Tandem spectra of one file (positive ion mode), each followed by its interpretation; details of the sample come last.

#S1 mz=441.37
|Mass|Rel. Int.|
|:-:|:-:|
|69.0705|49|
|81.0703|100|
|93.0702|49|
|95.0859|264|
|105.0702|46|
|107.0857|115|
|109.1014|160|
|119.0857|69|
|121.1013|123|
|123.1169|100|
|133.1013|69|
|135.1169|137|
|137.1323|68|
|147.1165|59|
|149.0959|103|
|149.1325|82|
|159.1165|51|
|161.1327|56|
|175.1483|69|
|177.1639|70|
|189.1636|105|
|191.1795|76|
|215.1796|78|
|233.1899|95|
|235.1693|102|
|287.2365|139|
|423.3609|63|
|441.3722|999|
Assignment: Small ions: 161.1327 C12H17+, 149.1325 C11H17+, 149.0959 C10H13O+, 147.1165 C11H15+, 137.1323 C10H17+, 135.1169 C10H15+, 133.1013 C10H13+, 123.1169 C9H15+, 119.0857 C9H11+, 109.1014 C8H13+, 107.0857 C8H11+, 105.0702 C8H9+, 95.0859 C7H11+, 93.0702 C7H9+, 81.0703 C6H9+. No formula scored well. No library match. Retention time: 8.3 min.

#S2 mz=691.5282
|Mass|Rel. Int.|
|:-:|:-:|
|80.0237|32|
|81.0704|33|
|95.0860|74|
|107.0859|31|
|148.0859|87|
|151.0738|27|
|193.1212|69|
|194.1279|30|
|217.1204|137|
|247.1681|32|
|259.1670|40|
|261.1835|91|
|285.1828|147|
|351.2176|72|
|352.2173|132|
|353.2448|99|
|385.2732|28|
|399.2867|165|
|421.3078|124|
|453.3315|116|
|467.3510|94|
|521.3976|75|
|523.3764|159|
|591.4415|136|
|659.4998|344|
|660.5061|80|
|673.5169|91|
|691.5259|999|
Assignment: Small ions: 107.0859 C8H11+, 95.0860 C7H11+, 81.0704 C6H9+. No formula scored well. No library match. Retention time: 8.3 min.

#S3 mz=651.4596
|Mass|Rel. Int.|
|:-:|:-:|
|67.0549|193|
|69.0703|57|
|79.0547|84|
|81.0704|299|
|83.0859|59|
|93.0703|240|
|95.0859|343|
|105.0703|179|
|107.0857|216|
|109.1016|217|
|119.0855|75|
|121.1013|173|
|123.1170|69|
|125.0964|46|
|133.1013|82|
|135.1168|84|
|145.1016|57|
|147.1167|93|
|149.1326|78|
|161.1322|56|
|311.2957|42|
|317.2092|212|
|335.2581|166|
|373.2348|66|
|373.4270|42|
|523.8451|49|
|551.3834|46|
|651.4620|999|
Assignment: Small ions: 161.1322 C12H17+, 149.1326 C11H17+, 147.1167 C11H15+, 145.1016 C11H13+, 135.1168 C10H15+, 133.1013 C10H13+, 125.0964 C8H13O+, 123.1170 C9H15+, 119.0855 C9H11+, 109.1016 C8H13+, 107.0857 C8H11+, 105.0703 C8H9+, 95.0859 C7H11+, 93.0703 C7H9+, 83.0859 C6H11+, 81.0704 C6H9+, 79.0547 C6H7+, 69.0703 C5H9+. No formula scored well. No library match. Retention time: 8.4 min.

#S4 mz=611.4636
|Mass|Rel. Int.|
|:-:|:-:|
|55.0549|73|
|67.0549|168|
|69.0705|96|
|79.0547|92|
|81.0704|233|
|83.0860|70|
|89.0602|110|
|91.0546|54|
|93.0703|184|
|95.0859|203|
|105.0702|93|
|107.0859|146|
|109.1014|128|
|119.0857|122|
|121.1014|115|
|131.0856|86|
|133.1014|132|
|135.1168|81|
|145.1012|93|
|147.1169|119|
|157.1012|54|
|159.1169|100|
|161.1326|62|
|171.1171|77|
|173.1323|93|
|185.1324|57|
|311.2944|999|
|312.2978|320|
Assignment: Small ions: 173.1323 C13H17+, 171.1171 C13H15+, 161.1326 C12H17+, 159.1169 C12H15+, 157.1012 C12H13+, 147.1169 C11H15+, 145.1012 C11H13+, 135.1168 C10H15+, 133.1014 C10H13+, 131.0856 C10H11+, 119.0857 C9H11+, 109.1014 C8H13+, 107.0859 C8H11+, 105.0702 C8H9+, 95.0859 C7H11+, 93.0703 C7H9+, 91.0546 C7H7+, 89.0602 C4H9O2+, 83.0860 C6H11+, 81.0704 C6H9+, 79.0547 C6H7+. No formula scored well. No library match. Retention time: 8.4 min.

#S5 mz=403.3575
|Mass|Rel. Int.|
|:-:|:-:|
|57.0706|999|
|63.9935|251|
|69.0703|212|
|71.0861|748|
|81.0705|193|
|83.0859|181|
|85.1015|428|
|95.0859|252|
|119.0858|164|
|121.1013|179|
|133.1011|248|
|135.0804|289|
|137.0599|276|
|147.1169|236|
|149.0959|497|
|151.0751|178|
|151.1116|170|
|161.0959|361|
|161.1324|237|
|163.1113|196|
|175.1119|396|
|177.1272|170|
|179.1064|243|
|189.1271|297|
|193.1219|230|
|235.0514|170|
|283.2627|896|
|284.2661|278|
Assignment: Small ions: 161.1324 C12H17+, 161.0959 C11H13O+, 151.1116 C10H15O+, 149.0959 C10H13O+, 147.1169 C11H15+, 137.0599 C8H9O2+, 135.0804 C9H11O+, 133.1011 C10H13+, 119.0858 C9H11+, 95.0859 C7H11+, 85.1015 C6H13+, 83.0859 C6H11+, 81.0705 C6H9+, 71.0861 C5H11+, 69.0703 C5H9+. No formula scored well. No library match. Retention time: 8.4 min.

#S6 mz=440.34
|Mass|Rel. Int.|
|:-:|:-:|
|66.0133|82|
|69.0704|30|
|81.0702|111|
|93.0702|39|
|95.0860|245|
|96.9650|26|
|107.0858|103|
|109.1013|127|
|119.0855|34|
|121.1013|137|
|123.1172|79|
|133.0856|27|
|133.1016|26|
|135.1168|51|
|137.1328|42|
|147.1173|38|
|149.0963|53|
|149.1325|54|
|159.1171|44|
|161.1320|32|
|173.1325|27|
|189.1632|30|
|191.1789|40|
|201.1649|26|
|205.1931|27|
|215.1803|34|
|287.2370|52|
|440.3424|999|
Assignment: Small ions: 173.1325 C13H17+, 159.1171 C12H15+, 149.1325 C11H17+, 149.0963 C10H13O+, 147.1173 C11H15+, 137.1328 C10H17+, 135.1168 C10H15+, 133.1016 C10H13+, 133.0856 C6H13O3+, 123.1172 C9H15+, 119.0855 C9H11+, 109.1013 C8H13+, 107.0858 C8H11+, 95.0860 C7H11+, 93.0702 C7H9+, 81.0702 C6H9+, 69.0704 C5H9+. No formula scored well. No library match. Retention time: 8.4 min.

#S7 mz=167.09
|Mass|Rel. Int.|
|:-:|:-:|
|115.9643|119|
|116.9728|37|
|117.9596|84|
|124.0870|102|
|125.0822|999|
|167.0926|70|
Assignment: Small ions: 125.0822 C5H9N4+. No formula scored well. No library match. Retention time: 8.4 min.

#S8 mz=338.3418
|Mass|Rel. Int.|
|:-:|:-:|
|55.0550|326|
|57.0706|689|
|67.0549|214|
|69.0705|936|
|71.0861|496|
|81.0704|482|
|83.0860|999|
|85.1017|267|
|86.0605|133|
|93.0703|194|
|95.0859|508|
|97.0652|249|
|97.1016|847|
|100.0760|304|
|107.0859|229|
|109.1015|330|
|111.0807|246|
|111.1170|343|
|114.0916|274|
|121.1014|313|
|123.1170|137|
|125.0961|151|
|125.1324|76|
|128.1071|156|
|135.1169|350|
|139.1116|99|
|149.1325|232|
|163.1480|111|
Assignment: Small ions: 139.1116 C9H15O+, 135.1169 C10H15+, 128.1071 C7H14NO+, 125.1324 C9H17+, 125.0961 C8H13O+, 123.1170 C9H15+, 114.0916 C6H12NO+, 111.1170 C8H15+, 111.0807 C7H11O+, 109.1015 C8H13+, 107.0859 C8H11+, 100.0760 C5H10NO+, 97.1016 C7H13+, 97.0652 C6H9O+, 95.0859 C7H11+, 93.0703 C7H9+, 86.0605 C4H8NO+, 85.1017 C6H13+, 83.0860 C6H11+, 81.0704 C6H9+, 71.0861 C5H11+. No formula scored well. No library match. Retention time: 8.4 min.

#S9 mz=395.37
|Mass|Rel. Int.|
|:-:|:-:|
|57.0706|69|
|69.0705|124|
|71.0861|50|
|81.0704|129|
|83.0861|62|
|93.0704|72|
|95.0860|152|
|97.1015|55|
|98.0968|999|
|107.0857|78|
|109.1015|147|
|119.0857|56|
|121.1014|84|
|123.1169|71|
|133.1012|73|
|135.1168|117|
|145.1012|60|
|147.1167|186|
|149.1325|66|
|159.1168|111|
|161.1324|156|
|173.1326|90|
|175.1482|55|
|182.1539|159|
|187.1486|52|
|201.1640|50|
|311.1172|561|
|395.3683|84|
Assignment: Small ions: 173.1326 C13H17+, 161.1324 C12H17+, 159.1168 C12H15+, 149.1325 C11H17+, 147.1167 C11H15+, 145.1012 C11H13+, 135.1168 C10H15+, 133.1012 C10H13+, 123.1169 C9H15+, 119.0857 C9H11+, 109.1015 C8H13+, 107.0857 C8H11+, 98.0968 C6H12N+, 97.1015 C7H13+, 95.0860 C7H11+, 93.0704 C7H9+, 83.0861 C6H11+, 81.0704 C6H9+, 71.0861 C5H11+, 69.0705 C5H9+. No formula scored well. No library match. Retention time: 8.4 min.

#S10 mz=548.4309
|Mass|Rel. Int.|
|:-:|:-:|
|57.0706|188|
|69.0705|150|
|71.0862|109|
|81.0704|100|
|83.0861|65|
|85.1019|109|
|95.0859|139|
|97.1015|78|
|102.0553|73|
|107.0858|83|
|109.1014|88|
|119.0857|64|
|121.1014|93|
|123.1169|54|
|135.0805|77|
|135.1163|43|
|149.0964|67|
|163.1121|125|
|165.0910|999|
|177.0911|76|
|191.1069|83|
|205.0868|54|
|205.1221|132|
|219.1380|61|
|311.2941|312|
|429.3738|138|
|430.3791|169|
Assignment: Small ions: 163.1121 C11H15O+, 149.0964 C10H13O+, 135.0805 C9H11O+, 123.1169 C9H15+, 119.0857 C9H11+, 109.1014 C8H13+, 107.0858 C8H11+, 102.0553 C4H8NO2+, 97.1015 C7H13+, 95.0859 C7H11+, 83.0861 C6H11+, 81.0704 C6H9+. No formula scored well. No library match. Retention time: 8.4 min.

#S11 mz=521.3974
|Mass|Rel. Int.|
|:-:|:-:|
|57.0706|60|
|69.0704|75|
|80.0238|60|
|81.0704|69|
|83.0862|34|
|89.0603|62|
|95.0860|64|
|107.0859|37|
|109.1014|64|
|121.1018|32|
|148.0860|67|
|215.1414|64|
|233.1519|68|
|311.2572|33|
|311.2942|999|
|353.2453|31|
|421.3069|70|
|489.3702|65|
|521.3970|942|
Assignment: Small ions: 109.1014 C8H13+, 95.0860 C7H11+, 89.0603 C4H9O2+, 81.0704 C6H9+, 69.0704 C5H9+. No formula scored well. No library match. Retention time: 8.4 min.

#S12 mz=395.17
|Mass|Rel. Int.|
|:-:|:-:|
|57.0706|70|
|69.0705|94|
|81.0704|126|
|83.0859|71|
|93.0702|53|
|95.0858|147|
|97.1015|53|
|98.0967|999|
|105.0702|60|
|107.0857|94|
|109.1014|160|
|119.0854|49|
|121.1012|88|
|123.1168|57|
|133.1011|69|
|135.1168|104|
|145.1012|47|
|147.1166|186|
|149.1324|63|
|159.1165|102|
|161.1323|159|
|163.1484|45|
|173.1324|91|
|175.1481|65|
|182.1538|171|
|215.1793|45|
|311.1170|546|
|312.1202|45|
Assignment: Small ions: 173.1324 C13H17+, 161.1323 C12H17+, 159.1165 C12H15+, 149.1324 C11H17+, 147.1166 C11H15+, 135.1168 C10H15+, 133.1011 C10H13+, 123.1168 C9H15+, 109.1014 C8H13+, 107.0857 C8H11+, 105.0702 C8H9+, 98.0967 C6H12N+, 97.1015 C7H13+, 95.0858 C7H11+, 93.0702 C7H9+, 83.0859 C6H11+, 81.0704 C6H9+, 69.0705 C5H9+. No formula scored well. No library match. Retention time: 8.4 min.

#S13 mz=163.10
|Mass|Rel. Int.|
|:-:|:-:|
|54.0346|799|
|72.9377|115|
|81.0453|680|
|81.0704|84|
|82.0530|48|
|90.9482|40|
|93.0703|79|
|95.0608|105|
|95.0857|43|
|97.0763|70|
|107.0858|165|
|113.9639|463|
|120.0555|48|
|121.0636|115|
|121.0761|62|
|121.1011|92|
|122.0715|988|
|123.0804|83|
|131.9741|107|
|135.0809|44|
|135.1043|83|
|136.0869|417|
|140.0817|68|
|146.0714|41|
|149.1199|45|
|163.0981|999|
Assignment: Small ions: 123.0804 C8H11O+, 122.0715 C6H8N3+, 107.0858 C8H11+, 95.0608 C5H7N2+, 93.0703 C7H9+, 81.0453 C4H5N2+. No formula scored well. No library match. Retention time: 8.4 min.

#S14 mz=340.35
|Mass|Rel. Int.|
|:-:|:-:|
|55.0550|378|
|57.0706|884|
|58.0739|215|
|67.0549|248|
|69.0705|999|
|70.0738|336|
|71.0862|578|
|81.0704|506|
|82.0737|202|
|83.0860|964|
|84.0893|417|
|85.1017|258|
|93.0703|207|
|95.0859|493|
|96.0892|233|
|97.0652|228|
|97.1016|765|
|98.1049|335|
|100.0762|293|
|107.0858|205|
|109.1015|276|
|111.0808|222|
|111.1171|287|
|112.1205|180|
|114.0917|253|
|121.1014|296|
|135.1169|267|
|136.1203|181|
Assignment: Small ions: 135.1169 C10H15+, 114.0917 C6H12NO+, 111.1171 C8H15+, 111.0808 C7H11O+, 109.1015 C8H13+, 107.0858 C8H11+, 100.0762 C5H10NO+, 97.1016 C7H13+, 97.0652 C6H9O+, 95.0859 C7H11+, 93.0703 C7H9+, 85.1017 C6H13+, 83.0860 C6H11+, 81.0704 C6H9+. No formula scored well. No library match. Retention time: 8.4 min.

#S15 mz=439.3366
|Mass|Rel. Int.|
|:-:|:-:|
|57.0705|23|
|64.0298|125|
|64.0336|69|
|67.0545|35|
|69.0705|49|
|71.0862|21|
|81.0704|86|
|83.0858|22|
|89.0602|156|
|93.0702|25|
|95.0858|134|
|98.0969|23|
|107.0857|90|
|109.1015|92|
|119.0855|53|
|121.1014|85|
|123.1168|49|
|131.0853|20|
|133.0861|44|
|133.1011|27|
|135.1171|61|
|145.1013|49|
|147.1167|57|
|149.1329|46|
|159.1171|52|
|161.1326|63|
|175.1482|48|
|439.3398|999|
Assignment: Small ions: 161.1326 C12H17+, 159.1171 C12H15+, 149.1329 C11H17+, 147.1167 C11H15+, 145.1013 C11H13+, 135.1171 C10H15+, 133.1011 C10H13+, 133.0861 C6H13O3+, 131.0853 C10H11+, 123.1168 C9H15+, 119.0855 C9H11+, 109.1015 C8H13+, 107.0857 C8H11+, 98.0969 C6H12N+, 95.0858 C7H11+, 93.0702 C7H9+, 89.0602 C4H9O2+, 83.0858 C6H11+, 81.0704 C6H9+, 69.0705 C5H9+, 67.0545 C5H7+. Commonly read as 133.0861 (polyethylene glycol unit), 89.0602 (polyethylene glycol unit), though other structures fit. No formula scored well. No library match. Retention time: 8.4 min.

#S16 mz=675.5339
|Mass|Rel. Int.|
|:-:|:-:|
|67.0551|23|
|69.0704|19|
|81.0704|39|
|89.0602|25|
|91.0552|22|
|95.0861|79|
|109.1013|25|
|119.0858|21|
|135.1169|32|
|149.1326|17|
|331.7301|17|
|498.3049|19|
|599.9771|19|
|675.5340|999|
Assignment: Small ions: 149.1326 C11H17+, 135.1169 C10H15+, 119.0858 C9H11+, 109.1013 C8H13+, 95.0861 C7H11+, 89.0602 C4H9O2+, 81.0704 C6H9+, 69.0704 C5H9+. Commonly read as 89.0602 (polyethylene glycol unit), though other structures fit. No formula scored well. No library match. Retention time: 8.4 min.

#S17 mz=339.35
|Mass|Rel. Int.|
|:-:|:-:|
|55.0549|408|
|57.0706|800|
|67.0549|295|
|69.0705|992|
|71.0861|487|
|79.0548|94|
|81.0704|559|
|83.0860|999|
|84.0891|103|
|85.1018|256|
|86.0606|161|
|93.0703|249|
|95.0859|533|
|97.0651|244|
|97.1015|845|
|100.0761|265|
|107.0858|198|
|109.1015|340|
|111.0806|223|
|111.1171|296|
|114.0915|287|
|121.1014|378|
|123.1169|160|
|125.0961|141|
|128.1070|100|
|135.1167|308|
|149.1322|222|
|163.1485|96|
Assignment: Small ions: 135.1167 C10H15+, 128.1070 C7H14NO+, 125.0961 C8H13O+, 123.1169 C9H15+, 114.0915 C6H12NO+, 111.1171 C8H15+, 111.0806 C7H11O+, 109.1015 C8H13+, 107.0858 C8H11+, 100.0761 C5H10NO+, 97.1015 C7H13+, 97.0651 C6H9O+, 95.0859 C7H11+, 93.0703 C7H9+, 86.0606 C4H8NO+, 85.1018 C6H13+, 83.0860 C6H11+, 81.0704 C6H9+, 79.0548 C6H7+, 71.0861 C5H11+, 69.0705 C5H9+. No formula scored well. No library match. Retention time: 8.4 min.

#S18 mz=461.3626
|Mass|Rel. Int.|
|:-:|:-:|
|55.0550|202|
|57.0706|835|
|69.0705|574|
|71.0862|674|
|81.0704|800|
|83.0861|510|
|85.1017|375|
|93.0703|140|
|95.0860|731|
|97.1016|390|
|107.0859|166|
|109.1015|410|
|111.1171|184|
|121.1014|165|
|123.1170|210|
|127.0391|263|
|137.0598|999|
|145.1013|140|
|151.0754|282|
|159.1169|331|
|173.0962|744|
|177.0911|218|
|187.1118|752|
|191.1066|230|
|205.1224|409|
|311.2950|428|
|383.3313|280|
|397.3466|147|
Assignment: Small ions: 159.1169 C12H15+, 145.1013 C11H13+, 127.0391 C6H7O3+, 123.1170 C9H15+, 111.1171 C8H15+, 109.1015 C8H13+, 107.0859 C8H11+, 97.1016 C7H13+, 95.0860 C7H11+, 93.0703 C7H9+, 85.1017 C6H13+, 83.0861 C6H11+, 81.0704 C6H9+. No formula scored well. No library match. Retention time: 8.5 min.

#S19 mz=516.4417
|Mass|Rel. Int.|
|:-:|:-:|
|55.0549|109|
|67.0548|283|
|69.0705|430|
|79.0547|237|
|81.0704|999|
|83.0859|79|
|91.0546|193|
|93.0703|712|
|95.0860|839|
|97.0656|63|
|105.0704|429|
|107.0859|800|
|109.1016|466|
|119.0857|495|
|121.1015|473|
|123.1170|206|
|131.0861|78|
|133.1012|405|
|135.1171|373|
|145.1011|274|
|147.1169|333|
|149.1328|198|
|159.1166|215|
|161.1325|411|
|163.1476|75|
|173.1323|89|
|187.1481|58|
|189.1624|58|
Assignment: Small ions: 173.1323 C13H17+, 161.1325 C12H17+, 159.1166 C12H15+, 149.1328 C11H17+, 147.1169 C11H15+, 145.1011 C11H13+, 135.1171 C10H15+, 133.1012 C10H13+, 131.0861 C10H11+, 123.1170 C9H15+, 119.0857 C9H11+, 109.1016 C8H13+, 107.0859 C8H11+, 105.0704 C8H9+, 95.0860 C7H11+, 93.0703 C7H9+, 91.0546 C7H7+, 83.0859 C6H11+, 81.0704 C6H9+, 79.0547 C6H7+, 67.0548 C5H7+. Commonly read as 91.0546 (benzyl or tropylium), though other structures fit. No formula scored well. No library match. Retention time: 8.5 min.

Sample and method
Sample origin: Euphorbiaceae
Mass spectrometer: Q-Exactive Plus
Preparation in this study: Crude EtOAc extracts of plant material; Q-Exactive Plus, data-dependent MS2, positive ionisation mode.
Sample metadata: extract: ethyl acetate; setting: New Caledonia; method: Q-Exactive Plus, ddMS2, positive mode; material: plant crude extract
Title: New Caledonian Euphorbiaceae part1
MassIVE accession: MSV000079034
